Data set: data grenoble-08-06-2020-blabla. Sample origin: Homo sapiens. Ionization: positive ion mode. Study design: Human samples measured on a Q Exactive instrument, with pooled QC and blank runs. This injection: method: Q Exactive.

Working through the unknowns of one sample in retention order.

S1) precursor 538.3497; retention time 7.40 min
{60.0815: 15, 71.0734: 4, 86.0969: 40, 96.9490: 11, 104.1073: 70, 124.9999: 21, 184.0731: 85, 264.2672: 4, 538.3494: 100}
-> Probably LPC 18:1;O, C26H52NO8P, as [M+H]+. Estimated probability 0.90.
Peaks:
  538.3494 precursor
  184.0731 C5H15NO4P+
  124.9999 C2H6O4P+
  104.1073 C5H14NO+
  86.0969 C5H12N+
  60.0815 C3H10N+

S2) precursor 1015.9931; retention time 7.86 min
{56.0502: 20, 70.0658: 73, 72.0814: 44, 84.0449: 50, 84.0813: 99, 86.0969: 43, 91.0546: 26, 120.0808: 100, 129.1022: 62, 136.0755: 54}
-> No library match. No formula scored well. Small ions: 136.0755 C8H10NO+, 129.1022 C6H13N2O+, 120.0808 C8H10N+, 91.0546 C7H7+, 86.0969 C5H12N+, 84.0813 C5H10N+, 84.0449 C4H6NO+, 72.0814 C4H10N+, 70.0658 C4H8N+. Often a marker: 136.0755 (tyrosine immonium), 120.0808 (phenylalanine immonium), 91.0546 (benzyl or tropylium); isomers are possible.

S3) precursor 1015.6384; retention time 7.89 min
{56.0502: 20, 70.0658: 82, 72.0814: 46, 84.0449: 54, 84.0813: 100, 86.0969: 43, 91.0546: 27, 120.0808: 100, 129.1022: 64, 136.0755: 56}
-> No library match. No formula scored well. Small ions: 136.0755 C8H10NO+, 129.1022 C6H13N2O+, 120.0808 C8H10N+, 91.0546 C7H7+, 86.0969 C5H12N+, 84.0813 C5H10N+, 84.0449 C4H6NO+, 72.0814 C4H10N+, 70.0658 C4H8N+. Often a marker: 136.0755 (tyrosine immonium), 120.0808 (phenylalanine immonium), 91.0546 (benzyl or tropylium); isomers are possible.

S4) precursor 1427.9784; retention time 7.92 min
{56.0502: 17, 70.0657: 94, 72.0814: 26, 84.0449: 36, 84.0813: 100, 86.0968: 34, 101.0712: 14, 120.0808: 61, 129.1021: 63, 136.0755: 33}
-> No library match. No formula scored well. Small ions: 129.1021 C6H13N2O+, 120.0808 C8H10N+, 101.0712 C4H9N2O+, 86.0968 C5H12N+, 84.0813 C5H10N+, 84.0449 C4H6NO+, 72.0814 C4H10N+, 70.0657 C4H8N+. Often a marker: 120.0808 (phenylalanine immonium), 86.0968 (leucine or isoleucine immonium), 84.0813 (lysine or pipecolate immonium); isomers are possible.

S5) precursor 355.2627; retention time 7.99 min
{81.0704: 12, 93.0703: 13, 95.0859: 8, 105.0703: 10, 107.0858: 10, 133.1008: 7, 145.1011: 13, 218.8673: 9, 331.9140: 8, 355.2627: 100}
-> Likely formula C24H38O4 ([M+H-2H2O]+, ion C24H35O2+). Estimated probability 0.83.
Structure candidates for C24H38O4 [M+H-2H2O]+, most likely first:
  Apocholic acid, CC(CCC(=O)O)C1CCC2=C3CCC4CC(O)CCC4(C)C3CC(O)C21C, p=23%
  7alpha,12alpha-Dihydroxy-5beta-chol-3-en-24-oic Acid, CC(CCC(=O)O)C1CCC2C3C(O)CC4C=CCCC4(C)C3CC(O)C12C, p=4%
  not listed, p=73%
Peaks:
  355.2627 precursor
  145.1011 C11H13+
  133.1008 C10H13+
  107.0858 C8H11+
  105.0703 C8H9+
  95.0859 C7H11+
  93.0703 C7H9+
  81.0704 C6H9+

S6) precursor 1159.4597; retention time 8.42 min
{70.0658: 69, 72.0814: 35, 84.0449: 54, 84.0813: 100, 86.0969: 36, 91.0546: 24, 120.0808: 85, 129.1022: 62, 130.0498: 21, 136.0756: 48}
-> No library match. No formula scored well. Small ions: 136.0756 C8H10NO+, 130.0498 C5H8NO3+, 129.1022 C6H13N2O+, 120.0808 C8H10N+, 91.0546 C7H7+, 86.0969 C5H12N+, 84.0813 C5H10N+, 84.0449 C4H6NO+, 72.0814 C4H10N+, 70.0658 C4H8N+. Often a marker: 136.0756 (tyrosine immonium), 120.0808 (phenylalanine immonium), 91.0546 (benzyl or tropylium); isomers are possible.

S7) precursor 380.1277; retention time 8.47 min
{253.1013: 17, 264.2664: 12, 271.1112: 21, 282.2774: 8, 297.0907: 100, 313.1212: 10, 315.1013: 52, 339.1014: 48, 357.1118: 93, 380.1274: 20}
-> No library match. No formula scored well.

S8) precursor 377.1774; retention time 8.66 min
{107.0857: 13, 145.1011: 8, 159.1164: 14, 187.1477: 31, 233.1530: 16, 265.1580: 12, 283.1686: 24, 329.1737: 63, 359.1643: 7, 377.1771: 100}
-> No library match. No formula scored well. Small ions: 145.1011 C11H13+, 107.0857 C8H11+.

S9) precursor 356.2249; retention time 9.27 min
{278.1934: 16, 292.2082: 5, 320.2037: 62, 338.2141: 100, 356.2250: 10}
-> Ion formula C19H34NO3S+; adduct and structure open.

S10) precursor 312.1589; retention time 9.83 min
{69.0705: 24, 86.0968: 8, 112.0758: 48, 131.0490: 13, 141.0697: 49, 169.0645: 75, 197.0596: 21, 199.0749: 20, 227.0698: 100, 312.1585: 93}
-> Ion formula C19H22NO3+; adduct and structure open. Estimated probability 1.00.
Peaks:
  312.1585 precursor
  199.0749 C13H11O2+
  197.0596 C13H9O2+
  169.0645 C12H9O+
  141.0697 C11H9+
  131.0490 C9H7O+
  112.0758 C6H10NO+
  86.0968 C5H12N+
  69.0705 C5H9+

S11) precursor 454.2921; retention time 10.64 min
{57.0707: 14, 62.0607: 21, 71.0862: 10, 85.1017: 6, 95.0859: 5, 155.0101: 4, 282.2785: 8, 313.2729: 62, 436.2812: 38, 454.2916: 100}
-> Ion formula C21H45NO7P+; adduct and structure open.

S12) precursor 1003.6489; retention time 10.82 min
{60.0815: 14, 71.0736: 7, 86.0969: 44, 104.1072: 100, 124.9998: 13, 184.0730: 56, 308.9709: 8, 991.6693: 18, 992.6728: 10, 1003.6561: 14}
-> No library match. No formula scored well. Small ions: 104.1072 C5H14NO+, 86.0969 C5H12N+. Often a marker: 104.1072 (choline); isomers are possible.

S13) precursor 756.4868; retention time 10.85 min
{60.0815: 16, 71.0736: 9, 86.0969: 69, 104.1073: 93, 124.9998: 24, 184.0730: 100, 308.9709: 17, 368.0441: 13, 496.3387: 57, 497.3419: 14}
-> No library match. No formula scored well. Small ions: 104.1073 C5H14NO+, 86.0969 C5H12N+. Often a marker: 104.1073 (choline); isomers are possible.

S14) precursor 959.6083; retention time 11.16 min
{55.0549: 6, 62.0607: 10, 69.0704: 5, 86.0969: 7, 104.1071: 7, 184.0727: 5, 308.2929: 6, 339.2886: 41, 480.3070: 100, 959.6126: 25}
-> Probably LPE 18:1, C23H46NO7P, as [2M+H]+. This ion alone may not settle the call. Estimated probability 0.73.
Peaks:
  959.6126 precursor
  104.1071 C5H14NO+
  86.0969 C5H12N+
  69.0704 C5H9+
  62.0607 C2H8NO+
  55.0549 C4H7+

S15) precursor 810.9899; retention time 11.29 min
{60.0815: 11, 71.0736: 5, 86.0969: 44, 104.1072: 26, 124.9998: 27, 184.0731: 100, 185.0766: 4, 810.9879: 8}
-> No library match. No formula scored well. Small ions: 104.1072 C5H14NO+, 86.0969 C5H12N+. Often a marker: 104.1072 (choline); isomers are possible.

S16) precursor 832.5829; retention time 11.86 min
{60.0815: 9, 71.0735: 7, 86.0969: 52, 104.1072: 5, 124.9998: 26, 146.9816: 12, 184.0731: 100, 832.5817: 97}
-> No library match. No formula scored well. Small ions: 104.1072 C5H14NO+, 86.0969 C5H12N+.

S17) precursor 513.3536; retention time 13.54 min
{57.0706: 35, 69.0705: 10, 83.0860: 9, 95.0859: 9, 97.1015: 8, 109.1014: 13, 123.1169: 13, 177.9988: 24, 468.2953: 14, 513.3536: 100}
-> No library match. No formula scored well. Small ions: 123.1169 C9H15+, 109.1014 C8H13+, 97.1015 C7H13+, 95.0859 C7H11+, 83.0860 C6H11+, 69.0705 C5H9+.

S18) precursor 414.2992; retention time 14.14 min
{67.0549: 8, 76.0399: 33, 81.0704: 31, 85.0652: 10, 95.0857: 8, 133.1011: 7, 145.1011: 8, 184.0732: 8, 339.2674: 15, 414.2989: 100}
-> [M+H-2H2O]+ of C26H43NO5; a weak lead is Glycoursodeoxycholic acid, CC(CCC(=O)NCC(=O)O)C1CCC2C3C(O)CC4CC(O)CCC4(C)C3CCC12C or something close to it. The call may need more than this one scan. Estimated probability 0.51.
Structure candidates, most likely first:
  Glycoursodeoxycholic acid, CC(CCC(=O)NCC(=O)O)C1CCC2C3C(O)CC4CC(O)CCC4(C)C3CCC12C as [M+H-2H2O]+, p=40%
  CC(CCC(=O)NCC(=O)O)C1CCC2C3CC=C4CC(O)CCC4(C)C3CCC12C as [M+H-H2O]+, p=4%
  glycodeoxycholic acid, CC(CCC(=O)NCC(=O)O)C1CCC2C3CCC4CC(O)CCC4(C)C3CC(O)C12C as [M+H-2H2O]+, p=3%
  not listed, p=53%
Peaks:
  414.2989 precursor
  145.1011 C11H13+
  133.1011 C10H13+
  95.0857 C7H11+
  85.0652 C5H9O+
  81.0704 C6H9+
  76.0399 C2H6NO2+
  67.0549 C5H7+

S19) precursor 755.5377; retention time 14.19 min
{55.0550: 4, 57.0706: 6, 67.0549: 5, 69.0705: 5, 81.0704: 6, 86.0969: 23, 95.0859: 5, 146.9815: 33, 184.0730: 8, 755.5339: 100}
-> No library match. No formula scored well. Small ions: 95.0859 C7H11+, 86.0969 C5H12N+, 81.0704 C6H9+, 69.0705 C5H9+, 67.0549 C5H7+.

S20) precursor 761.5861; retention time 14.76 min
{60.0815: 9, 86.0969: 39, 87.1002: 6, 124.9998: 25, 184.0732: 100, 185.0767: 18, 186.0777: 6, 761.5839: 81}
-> Best ion formula, uncertain: C42H83NO8P+. What was isolated is the M+1 isotope of that ion. Estimated probability 0.87.

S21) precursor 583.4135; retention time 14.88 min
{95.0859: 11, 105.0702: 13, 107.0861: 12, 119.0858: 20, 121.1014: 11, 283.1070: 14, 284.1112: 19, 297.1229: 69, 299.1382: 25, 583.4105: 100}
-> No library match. No formula scored well. Small ions: 121.1014 C9H13+, 119.0858 C9H11+, 107.0861 C8H11+, 105.0702 C8H9+, 95.0859 C7H11+.

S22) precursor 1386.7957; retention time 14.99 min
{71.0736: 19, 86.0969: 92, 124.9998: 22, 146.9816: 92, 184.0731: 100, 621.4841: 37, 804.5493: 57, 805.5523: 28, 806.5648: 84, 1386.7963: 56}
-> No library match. No formula scored well. Small ions: 86.0969 C5H12N+.

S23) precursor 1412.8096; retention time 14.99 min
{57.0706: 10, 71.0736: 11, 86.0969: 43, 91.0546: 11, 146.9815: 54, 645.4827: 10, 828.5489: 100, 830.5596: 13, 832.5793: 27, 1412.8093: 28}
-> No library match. No formula scored well. Small ions: 91.0546 C7H7+, 86.0969 C5H12N+.

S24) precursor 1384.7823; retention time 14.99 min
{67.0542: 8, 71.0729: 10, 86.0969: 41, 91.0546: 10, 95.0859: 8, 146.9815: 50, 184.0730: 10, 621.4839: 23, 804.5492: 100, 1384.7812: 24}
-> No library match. No formula scored well. Small ions: 95.0859 C7H11+, 91.0546 C7H7+, 86.0969 C5H12N+, 67.0542 C5H7+.

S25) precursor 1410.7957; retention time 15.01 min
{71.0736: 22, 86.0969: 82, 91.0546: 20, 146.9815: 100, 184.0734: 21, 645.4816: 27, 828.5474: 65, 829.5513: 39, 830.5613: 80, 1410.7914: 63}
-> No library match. No formula scored well. Small ions: 91.0546 C7H7+, 86.0969 C5H12N+. Often a marker: 91.0546 (benzyl or tropylium); isomers are possible.

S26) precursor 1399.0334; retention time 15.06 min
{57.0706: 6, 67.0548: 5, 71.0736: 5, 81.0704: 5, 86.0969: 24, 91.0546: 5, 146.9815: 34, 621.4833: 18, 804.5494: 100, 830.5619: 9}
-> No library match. No formula scored well. Small ions: 91.0546 C7H7+, 86.0969 C5H12N+, 67.0548 C5H7+.

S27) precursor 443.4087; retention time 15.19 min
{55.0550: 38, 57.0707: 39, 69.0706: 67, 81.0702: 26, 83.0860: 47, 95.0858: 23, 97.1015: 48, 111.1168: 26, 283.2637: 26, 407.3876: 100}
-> Likely formula C27H54O4 ([M+H]+, ion C27H55O4+). Estimated probability 0.89.
Structure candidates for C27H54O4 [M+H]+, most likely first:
  2,27-dihydroxyheptacosanoic acid, O=C(O)C(O)CCCCCCCCCCCCCCCCCCCCCCCCCO, p=8%
  17,20-dihydroxyheptacosanoic acid, CCCCCCCC(O)CCC(O)CCCCCCCCCCCCCCCC(=O)O, p=3%
  14,17-dihydroxyheptacosanoic acid, CCCCCCCCCCC(O)CCC(O)CCCCCCCCCCCCC(=O)O, p=3%
  not listed, p=86%
Peaks:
  283.2637 C18H35O2+
  111.1168 C8H15+
  97.1015 C7H13+
  95.0858 C7H11+
  83.0860 C6H11+
  81.0702 C6H9+
  69.0706 C5H9+
  57.0707 C4H9+
  55.0550 C4H7+

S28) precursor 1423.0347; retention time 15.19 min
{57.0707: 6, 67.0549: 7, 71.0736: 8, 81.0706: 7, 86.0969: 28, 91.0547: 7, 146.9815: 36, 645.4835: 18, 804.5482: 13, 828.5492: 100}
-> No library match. No formula scored well. Small ions: 91.0547 C7H7+, 86.0969 C5H12N+, 81.0706 C6H9+, 67.0549 C5H7+.

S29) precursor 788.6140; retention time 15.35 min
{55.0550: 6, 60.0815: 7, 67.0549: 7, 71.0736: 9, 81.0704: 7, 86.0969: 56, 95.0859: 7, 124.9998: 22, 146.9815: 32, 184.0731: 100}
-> Probably PC 36:1, C44H86NO8P, as [M+H]+. Estimated probability 0.85.
Peaks:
  184.0731 C5H15NO4P+
  124.9998 C2H6O4P+
  95.0859 C7H11+
  86.0969 C5H12N+
  81.0704 C6H9+
  67.0549 C5H7+
  60.0815 C3H10N+
  55.0550 C4H7+

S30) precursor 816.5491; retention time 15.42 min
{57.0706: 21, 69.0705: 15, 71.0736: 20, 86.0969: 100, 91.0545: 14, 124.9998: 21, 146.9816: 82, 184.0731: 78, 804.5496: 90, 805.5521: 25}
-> Best ion formula, uncertain: C45H80NNaO8P+.
Peaks:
  146.9816 C2H5NaO4P+
  91.0545 C7H7+
  86.0969 C5H12N+
  69.0705 C5H9+
  57.0706 C4H9+
